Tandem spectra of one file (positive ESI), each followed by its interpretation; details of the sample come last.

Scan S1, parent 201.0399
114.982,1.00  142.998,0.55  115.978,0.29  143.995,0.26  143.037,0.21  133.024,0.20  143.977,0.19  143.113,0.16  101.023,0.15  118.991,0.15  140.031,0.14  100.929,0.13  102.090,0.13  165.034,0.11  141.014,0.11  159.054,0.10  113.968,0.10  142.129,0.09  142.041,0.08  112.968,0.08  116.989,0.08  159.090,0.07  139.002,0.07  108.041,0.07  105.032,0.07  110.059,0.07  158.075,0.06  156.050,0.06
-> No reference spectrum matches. No confident formula. Fragments with one fitting formula: 101.023 C4H5O3+. Retention time: 20.8 min. Collision energy 14.

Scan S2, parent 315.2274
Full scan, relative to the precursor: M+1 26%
109.063,1.00 [C7H9O+]  198.926,0.26  238.957,0.23  256.967,0.15  297.216,0.14 [C19H30NaO+ loss of H2O]  216.936,0.10  315.224,0.10 [precursor]  256.213,0.09  121.097,0.08  145.099,0.07  256.260,0.07  160.118,0.07  135.112,0.07  147.112,0.06  133.100,0.06 [C10H13+]  123.078,0.06 [C8H11O+]  183.113,0.06  240.957,0.05  123.114,0.05  107.047,0.05  217.942,0.05  238.923,0.05  110.066,0.05  239.948,0.05  280.207,0.05  137.095,0.05 [C9H13O+]  231.172,0.05 [C16H23O+ loss of C3H9NaO]  279.207,0.05
-> Ion formula probably C19H32NaO2+. Confidence 0.71. Retention time: 21.4 min. Collision energy 23.

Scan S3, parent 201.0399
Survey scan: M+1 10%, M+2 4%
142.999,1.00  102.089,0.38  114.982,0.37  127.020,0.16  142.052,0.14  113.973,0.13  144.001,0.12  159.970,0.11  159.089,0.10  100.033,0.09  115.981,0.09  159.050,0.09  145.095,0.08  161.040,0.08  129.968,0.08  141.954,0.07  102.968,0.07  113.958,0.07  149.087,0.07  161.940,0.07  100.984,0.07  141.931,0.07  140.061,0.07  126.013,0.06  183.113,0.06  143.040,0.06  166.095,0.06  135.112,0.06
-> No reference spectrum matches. No confident formula. Retention time: 21.9 min. Collision energy 14.

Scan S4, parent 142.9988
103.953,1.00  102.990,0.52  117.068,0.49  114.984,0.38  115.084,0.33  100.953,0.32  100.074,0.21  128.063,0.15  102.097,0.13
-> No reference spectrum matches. No confident formula. Mass differences fit C3H6 to 100.953. Retention time: 22.0 min. Collision energy 9.

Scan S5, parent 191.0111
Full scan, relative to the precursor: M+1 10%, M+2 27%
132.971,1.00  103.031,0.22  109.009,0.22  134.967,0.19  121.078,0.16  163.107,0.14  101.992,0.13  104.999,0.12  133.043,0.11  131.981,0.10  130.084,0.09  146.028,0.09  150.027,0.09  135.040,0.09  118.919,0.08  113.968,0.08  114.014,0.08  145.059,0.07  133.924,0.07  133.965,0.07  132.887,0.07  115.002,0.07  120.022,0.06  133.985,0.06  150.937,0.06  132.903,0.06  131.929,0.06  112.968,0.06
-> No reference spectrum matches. No confident formula. Fragments with one fitting formula: 115.002 C4H3O4+. Retention time: 22.2 min. Collision energy 13.

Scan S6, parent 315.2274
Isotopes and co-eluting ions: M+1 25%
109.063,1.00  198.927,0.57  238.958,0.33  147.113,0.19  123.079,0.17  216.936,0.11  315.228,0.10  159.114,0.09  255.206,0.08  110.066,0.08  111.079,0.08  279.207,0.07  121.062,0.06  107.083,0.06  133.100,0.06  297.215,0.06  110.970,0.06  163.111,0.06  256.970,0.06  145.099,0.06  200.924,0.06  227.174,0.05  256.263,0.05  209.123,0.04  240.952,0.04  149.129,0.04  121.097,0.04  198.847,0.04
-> Likely progesterone, CC(=O)C1CCC2C3CCC4=CC(=O)CCC4(C)C3CCC12C (C21H30O2, [M+H]+). Retention time: 22.6 min. Collision energy 23.

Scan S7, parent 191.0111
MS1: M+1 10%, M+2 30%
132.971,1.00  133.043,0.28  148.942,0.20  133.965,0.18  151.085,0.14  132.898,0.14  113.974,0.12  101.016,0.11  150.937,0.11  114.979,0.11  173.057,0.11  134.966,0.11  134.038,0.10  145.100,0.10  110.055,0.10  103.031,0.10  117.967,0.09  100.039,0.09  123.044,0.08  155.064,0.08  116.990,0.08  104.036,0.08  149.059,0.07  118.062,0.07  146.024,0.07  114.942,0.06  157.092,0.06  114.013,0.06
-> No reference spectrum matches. No confident formula. Fragments with one fitting formula: 123.044 C7H7O2+, 100.039 C4H6NO2+. Retention time: 22.6 min. Collision energy 13.

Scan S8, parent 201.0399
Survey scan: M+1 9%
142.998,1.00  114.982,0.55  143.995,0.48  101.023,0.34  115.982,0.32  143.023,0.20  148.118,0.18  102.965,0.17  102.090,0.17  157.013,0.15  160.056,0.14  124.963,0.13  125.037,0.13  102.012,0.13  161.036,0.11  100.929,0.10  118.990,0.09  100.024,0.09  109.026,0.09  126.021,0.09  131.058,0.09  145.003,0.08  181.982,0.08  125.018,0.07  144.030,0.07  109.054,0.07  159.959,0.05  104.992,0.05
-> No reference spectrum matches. No confident formula. Fragments with one fitting formula: 101.023 C4H5O3+. Retention time: 22.6 min. Collision energy 14.

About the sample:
Sample origin: Homo sapiens
Instrument: Agilent 6550 QTOF
Run details: material: follicular fluid; method: RPLC positive mode; clinical group: unexplained infertility; fertility status: UI; sample source: Follicular fluid
Data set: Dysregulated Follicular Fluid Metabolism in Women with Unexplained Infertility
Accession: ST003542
